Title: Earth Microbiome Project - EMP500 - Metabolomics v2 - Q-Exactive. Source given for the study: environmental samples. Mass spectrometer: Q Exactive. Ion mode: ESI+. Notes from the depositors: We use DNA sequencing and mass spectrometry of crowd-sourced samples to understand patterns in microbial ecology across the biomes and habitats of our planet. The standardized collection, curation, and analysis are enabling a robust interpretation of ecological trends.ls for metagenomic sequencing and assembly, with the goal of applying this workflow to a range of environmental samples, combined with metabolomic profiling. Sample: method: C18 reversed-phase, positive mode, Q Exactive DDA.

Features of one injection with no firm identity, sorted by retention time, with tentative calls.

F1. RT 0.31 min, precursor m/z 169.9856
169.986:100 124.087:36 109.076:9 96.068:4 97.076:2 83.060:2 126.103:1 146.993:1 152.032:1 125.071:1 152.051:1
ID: Not annotated.

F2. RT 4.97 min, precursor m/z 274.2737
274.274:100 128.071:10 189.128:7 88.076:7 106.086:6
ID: Composition C16H36NO2+; not identified further.

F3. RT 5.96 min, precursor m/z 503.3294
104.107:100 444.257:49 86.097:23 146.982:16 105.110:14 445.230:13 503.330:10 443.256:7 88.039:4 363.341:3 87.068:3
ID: Likely the lipid LPC O-16:1 (C24H50NO6P, [M+Na]+). What was isolated is the M+1 isotope of that ion. (p = 0.78)

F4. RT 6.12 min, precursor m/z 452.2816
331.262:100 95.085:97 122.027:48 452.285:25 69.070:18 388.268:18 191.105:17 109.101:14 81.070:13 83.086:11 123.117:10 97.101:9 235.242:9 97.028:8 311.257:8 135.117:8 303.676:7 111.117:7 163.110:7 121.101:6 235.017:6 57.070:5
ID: Ranked ion formulas (unconfirmed): C25H42NO4S+ 0.72. Assuming C25H42NO4S+: peaks explained: 388.268 C24H38NOS+, 331.262 C22H35O2+, 311.257 C19H35O3+, 235.242 C17H31+, 135.117 C10H15+, 123.117 C9H15+, 122.027 C3H8NO2S+, 121.101 C9H13+, 111.117 C8H15+, 109.101 C8H13+, 97.101 C7H13+, 97.028 C5H5O2+, 95.085 C7H11+, 83.086 C6H11+, 81.070 C6H9+, 69.070 C5H9+, 57.070 C4H9+.

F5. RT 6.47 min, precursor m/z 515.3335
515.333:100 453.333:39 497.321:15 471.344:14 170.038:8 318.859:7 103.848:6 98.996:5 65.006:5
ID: Ion formula probably C29H48NaO6+. (p = 0.83).
Peaks: 453.333 = C28H46NaO3+ | 471.344 = C28H48NaO4+ | 515.333 = precursor

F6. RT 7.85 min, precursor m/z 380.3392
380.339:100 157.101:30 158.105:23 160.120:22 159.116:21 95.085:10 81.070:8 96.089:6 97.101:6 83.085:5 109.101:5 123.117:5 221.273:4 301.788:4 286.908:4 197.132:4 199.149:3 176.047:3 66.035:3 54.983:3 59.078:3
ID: Ion formula probably C28H43+. What was isolated is the M+1 isotope of that ion. (p = 0.88)

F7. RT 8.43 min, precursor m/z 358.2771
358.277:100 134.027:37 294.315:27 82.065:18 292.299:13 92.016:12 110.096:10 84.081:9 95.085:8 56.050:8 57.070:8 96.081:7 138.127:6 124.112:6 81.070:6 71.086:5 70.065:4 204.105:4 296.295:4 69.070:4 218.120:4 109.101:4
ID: Ranked ion formulas (unconfirmed): C20H40NO2S+ 0.89. The first would be C20H39NO2S as [M+H]+. Assuming C20H40NO2S+: fragment formulas: 296.295 C19H38NO+, 294.315 C20H40N+, 292.299 C20H38N+, 218.120 C10H20NO2S+, 204.105 C9H18NO2S+, 138.127 C9H16N+, 134.027 C4H8NO2S+, 124.112 C8H14N+, 110.096 C7H12N+, 109.101 C8H13+, 96.081 C6H10N+, 95.085 C7H11+, 92.016 C2H6NOS+, 84.081 C5H10N+, 82.065 C5H8N+, 81.070 C6H9+, 71.086 C5H11+, 70.065 C4H8N+, 69.070 C5H9+, 57.070 C4H9+, 56.050 C3H6N+.

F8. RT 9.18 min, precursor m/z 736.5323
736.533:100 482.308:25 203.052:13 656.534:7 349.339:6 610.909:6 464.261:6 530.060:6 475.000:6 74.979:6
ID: A weak lead: HexCer 34:2;O3, C40H75NO9, [M+Na]+. (p = 0.56).
Peaks: 203.052 = C6H12NaO6+ | 464.261 = C23H39NNaO7+ | 482.308 = C24H45NNaO7+ | 736.533 = precursor
